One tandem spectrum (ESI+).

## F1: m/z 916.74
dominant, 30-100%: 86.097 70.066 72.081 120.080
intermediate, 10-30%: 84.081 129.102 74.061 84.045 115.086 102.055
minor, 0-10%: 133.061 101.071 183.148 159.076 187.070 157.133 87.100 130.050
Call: Fragments with one fitting formula: 120.080 C8H10N+, 115.086 C5H11N2O+, 102.055 C4H8NO2+, 101.071 C4H9N2O+, 86.097 C5H12N+, 84.081 C5H10N+, 84.045 C4H6NO+, 74.061 C3H8NO+, 72.081 C4H10N+, 70.066 C4H8N+. Eluted at 599 s.

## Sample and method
Organism or sample type: Nostoc punctiforme
Acquired on: Q Exactive
Preparation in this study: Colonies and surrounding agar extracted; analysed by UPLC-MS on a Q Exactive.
Strain: ATCC 29133 (PCC 73102)
Extract: agar surrounding colonies
Genotype: wild type
Title: Nostoc punctiforme ATCC 29133
MassIVE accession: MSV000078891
